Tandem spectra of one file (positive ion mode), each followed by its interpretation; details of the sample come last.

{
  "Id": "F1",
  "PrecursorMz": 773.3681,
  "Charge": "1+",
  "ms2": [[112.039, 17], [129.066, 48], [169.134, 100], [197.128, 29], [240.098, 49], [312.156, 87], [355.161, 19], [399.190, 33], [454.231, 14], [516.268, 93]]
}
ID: Fragments with one fitting formula: 169.134 C9H17N2O+, 129.066 C5H9N2O2+, 112.039 C5H6NO2+. Retention 195 s.

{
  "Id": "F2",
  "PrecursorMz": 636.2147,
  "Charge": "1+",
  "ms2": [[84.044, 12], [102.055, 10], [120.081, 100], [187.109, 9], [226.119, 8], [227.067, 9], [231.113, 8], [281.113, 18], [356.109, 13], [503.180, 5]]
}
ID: Tentative formulas, best first: C34H35N3NaO6S+ (score 0.14, explains 86%). Fragments with one fitting formula: 120.081 C8H10N+, 102.055 C4H8NO2+, 84.044 C4H6NO+. Often a marker: 120.081 (phenylalanine immonium); isomers are possible. Retention 200 s.

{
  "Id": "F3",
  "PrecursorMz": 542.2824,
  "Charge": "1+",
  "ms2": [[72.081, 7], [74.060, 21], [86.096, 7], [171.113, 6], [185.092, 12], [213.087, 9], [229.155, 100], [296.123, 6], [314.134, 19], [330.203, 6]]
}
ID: Fragments with one fitting formula: 86.096 C5H12N+, 74.060 C3H8NO+, 72.081 C4H10N+. Retention 202 s.

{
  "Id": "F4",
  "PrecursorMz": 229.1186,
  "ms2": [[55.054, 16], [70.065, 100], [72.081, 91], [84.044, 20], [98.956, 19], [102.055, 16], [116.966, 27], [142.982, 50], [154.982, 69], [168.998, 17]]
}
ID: Best ion formula, uncertain: C10H17N2O4+. Another ion of the same compound would help confirm this. Retention 204 s.

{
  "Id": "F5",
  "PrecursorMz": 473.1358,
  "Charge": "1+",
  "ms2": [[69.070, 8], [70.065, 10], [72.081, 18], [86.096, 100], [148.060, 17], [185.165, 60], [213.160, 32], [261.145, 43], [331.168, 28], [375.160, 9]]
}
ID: Fragments with one fitting formula: 148.060 C5H10NO4+, 86.096 C5H12N+, 72.081 C4H10N+. Often a marker: 86.096 (leucine or isoleucine immonium); isomers are possible. Retention 205 s.

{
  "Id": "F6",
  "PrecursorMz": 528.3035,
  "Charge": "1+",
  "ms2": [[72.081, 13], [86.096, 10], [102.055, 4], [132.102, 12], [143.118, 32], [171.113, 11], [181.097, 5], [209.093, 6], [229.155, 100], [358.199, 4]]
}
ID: Fragments with one fitting formula: 143.118 C7H15N2O+, 132.102 C6H14NO2+, 72.081 C4H10N+. Retention 216 s.

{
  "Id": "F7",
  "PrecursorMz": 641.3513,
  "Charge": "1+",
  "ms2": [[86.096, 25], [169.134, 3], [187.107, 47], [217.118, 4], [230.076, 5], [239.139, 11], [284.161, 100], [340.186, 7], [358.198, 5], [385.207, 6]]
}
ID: Fragments with one fitting formula: 86.096 C5H12N+. Often a marker: 86.096 (leucine or isoleucine immonium); isomers are possible. Retention 227 s.

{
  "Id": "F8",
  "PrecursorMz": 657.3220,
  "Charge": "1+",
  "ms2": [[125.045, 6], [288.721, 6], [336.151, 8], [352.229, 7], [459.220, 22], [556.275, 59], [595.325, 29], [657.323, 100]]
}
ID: Likely formula C30H46N6O9 ([M+Na]+, ion C30H46N6NaO9+). Likely class: Polypeptides. Retention 228 s.

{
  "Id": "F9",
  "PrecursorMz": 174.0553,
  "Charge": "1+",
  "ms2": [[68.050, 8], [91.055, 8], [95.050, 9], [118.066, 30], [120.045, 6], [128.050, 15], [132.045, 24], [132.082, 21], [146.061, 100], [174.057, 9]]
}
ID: Ion formula C10H8NO2+; adduct and structure open. Another ion of the same compound would help confirm this. Retention 231 s.

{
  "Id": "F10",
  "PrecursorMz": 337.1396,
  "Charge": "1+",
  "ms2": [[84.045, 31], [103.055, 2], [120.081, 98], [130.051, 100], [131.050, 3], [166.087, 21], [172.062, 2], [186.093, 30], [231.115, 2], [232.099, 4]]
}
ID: Best ion formula, uncertain: C16H21N2O6+. Another ion of the same compound would help confirm this. Retention 236 s.

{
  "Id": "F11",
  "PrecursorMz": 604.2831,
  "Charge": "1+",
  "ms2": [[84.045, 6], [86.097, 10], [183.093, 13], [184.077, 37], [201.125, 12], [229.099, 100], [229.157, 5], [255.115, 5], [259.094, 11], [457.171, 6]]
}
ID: Fragments with one fitting formula: 86.097 C5H12N+, 84.045 C4H6NO+. Retention 241 s.

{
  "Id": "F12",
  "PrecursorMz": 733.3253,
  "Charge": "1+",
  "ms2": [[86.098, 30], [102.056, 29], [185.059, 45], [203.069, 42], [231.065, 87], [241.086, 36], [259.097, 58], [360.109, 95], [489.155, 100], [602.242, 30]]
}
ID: Assigned ions: 489.155 C16H29N2O15+, 360.109 C19H14N5O3+, 231.065 C13H11O4+, 203.069 C12H11O3+. Likely formula C30H48N6O15 ([M+H]+, ion C30H49N6O15+). Retention 243 s.
Possible structures for C30H48N6O15 [M+H]+ (probability): 11% CCC(C)C(N)C(=O)NC(CC(=O)O)C(=O)NC(CC(=O)O)C(=O)NC(CCC(=O)O)C(=O)NC(CCC(=O)O)C(=O)NC(C(=O)O)C(C)CC (in silico); 6% CCC(C)C(NC(=O)C(CCC(=O)O)NC(=O)C(NC(=O)C(CC(=O)O)NC(=O)C(CC(=O)O)NC(=O)C(N)CCC(=O)O)C(C)CC)C(=O)O (in silico); 83% other

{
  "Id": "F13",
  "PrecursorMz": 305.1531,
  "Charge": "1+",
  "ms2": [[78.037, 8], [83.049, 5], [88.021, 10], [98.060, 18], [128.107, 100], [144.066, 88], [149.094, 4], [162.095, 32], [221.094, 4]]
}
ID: Likely formula C13H24N2O4S ([M+H]+, ion C13H25N2O4S+). Retention 243 s.

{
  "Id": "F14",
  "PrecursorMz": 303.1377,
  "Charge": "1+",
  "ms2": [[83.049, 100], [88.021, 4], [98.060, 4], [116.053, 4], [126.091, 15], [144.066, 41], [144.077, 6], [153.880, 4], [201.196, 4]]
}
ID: Best ion formula, uncertain: C13H23N2O4S+. Retention 245 s.

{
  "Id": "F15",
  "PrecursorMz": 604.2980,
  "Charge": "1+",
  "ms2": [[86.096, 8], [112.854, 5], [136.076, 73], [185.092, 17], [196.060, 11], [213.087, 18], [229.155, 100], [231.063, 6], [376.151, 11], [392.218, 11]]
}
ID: Best ion formula, uncertain: C29H42N5O9+. Retention 248 s.

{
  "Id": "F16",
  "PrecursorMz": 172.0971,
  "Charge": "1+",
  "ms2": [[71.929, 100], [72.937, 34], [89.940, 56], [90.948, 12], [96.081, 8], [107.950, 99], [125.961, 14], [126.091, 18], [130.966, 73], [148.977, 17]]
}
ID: Assigned ions: 126.091 C7H12NO+, 96.081 C6H10N+. Best ion formula, uncertain: C8H14NO3+. Some main peaks are unassigned, so the spectrum may be mixed. Retention 250 s.

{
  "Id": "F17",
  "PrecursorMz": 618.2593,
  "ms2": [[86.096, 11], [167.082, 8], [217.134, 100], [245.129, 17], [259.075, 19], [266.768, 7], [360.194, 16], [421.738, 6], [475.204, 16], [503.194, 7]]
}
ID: Fragments: 503.194 C24H31N4O6S+, 475.204 C28H31N2O3S+, 245.129 C14H17N2O2+, 217.134 C13H17N2O+, 167.082 C8H11N2O2+, 86.096 C5H12N+. Likely formula C29H39N5O8S ([M+H]+, ion C29H40N5O8S+). Likely class: Polypeptides. Retention 263 s.
Possible structures for C29H39N5O8S [M+H]+ (probability): 12% CS(=O)CCC(NC(=O)C1CCC(=O)N1)C(=O)N1CCCC1C(=O)NC(Cc1ccccc1)C(=O)N1CCCC1C(=O)O (in silico); 88% other

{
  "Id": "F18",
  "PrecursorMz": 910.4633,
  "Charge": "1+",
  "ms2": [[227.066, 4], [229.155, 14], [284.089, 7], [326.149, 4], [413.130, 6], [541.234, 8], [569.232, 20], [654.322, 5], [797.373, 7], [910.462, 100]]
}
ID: Unassigned. Retention 267 s.

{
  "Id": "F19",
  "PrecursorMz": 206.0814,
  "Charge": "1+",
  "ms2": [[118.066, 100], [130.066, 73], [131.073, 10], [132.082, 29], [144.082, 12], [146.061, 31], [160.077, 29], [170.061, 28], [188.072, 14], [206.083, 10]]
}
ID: [M+H]+ of C11H11NO3, probably Indolelactic acid, O=C(O)C(O)Cc1c[nH]c2ccccc12. A better scan would help confirm this. Retention 270 s.
Possible structures for C11H11NO3 [M+H]+ (probability): 83% Indolelactic acid, O=C(O)C(O)Cc1c[nH]c2ccccc12; 17% other

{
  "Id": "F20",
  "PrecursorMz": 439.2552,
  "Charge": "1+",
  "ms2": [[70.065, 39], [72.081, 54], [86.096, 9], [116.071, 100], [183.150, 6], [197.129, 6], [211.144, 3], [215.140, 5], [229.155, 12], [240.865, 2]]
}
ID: Likely formula C21H34N4O6 ([M+H]+, ion C21H35N4O6+). Retention 271 s.

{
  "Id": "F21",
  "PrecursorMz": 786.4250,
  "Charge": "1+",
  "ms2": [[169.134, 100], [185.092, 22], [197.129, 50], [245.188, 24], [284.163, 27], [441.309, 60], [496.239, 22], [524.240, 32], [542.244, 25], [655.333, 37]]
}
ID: No confident match or formula. Retention 286 s.

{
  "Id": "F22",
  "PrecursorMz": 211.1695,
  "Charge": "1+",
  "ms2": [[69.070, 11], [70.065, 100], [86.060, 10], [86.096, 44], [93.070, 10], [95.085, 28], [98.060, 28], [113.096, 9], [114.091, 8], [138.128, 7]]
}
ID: Fragments with one fitting formula: 95.085 C7H11+, 93.070 C7H9+, 69.070 C5H9+. Retention 289 s.

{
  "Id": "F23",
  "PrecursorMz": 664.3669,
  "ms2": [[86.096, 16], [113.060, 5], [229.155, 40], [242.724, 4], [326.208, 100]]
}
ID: Fragments with one fitting formula: 113.060 C6H9O2+, 86.096 C5H12N+. Often a marker: 86.096 (leucine or isoleucine immonium); isomers are possible. Retention 298 s.

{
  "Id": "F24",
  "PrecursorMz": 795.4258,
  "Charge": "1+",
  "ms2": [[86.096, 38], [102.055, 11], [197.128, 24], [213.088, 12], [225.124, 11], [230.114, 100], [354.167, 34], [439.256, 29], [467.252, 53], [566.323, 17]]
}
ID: Likely formula C36H58N8O12 ([M+H]+, ion C36H59N8O12+). Retention 298 s.

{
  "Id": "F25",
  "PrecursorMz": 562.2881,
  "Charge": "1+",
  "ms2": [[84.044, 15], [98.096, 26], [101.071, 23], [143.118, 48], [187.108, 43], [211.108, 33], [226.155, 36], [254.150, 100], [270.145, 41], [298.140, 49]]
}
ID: Tentative formulas, best first: C27H40N5O8+ (score 0.14, explains 100%). Fragments with one fitting formula: 143.118 C7H15N2O+, 101.071 C4H9N2O+, 98.096 C6H12N+. Retention 299 s.

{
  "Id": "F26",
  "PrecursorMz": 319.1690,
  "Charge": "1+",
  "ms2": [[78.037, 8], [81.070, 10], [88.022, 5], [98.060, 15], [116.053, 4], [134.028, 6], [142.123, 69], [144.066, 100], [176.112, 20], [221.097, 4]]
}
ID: Fragments with one fitting formula: 98.060 C5H8NO+, 81.070 C6H9+. Retention 309 s.

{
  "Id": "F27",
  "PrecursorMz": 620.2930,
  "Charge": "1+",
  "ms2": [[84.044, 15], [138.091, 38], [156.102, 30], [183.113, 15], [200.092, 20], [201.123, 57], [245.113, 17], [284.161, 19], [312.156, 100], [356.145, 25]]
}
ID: Best ion formula, uncertain: C29H42N5O10+. Retention 313 s.

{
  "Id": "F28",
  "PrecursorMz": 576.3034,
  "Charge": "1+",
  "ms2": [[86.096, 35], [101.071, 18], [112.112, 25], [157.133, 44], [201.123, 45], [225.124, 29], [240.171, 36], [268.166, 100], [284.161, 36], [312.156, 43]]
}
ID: Best ion formula, uncertain: C28H42N5O8+. Retention 327 s.

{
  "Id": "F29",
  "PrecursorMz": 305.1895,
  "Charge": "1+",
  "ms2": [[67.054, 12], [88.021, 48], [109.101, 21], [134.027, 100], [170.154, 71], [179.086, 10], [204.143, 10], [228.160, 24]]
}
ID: Tentative formulas, best first: C14H29N2O3S+ (score 0.47, explains 75%). Fragments with one fitting formula: 170.154 C10H20NO+, 109.101 C8H13+, 67.054 C5H7+. Retention 331 s.

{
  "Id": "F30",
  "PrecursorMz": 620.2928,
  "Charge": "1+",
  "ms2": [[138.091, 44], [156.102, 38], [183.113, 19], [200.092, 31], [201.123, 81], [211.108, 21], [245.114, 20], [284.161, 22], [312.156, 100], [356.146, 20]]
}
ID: Best ion formula, uncertain: C29H42N5O10+. Retention 339 s.

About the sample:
Species: Amycolatopsis japonicum
Instrument: Orbitrap ID-X
Preparation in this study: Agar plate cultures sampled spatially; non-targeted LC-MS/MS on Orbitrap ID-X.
Run details: setting: agar plate; genotype: EDDS gene deletion mutant
Data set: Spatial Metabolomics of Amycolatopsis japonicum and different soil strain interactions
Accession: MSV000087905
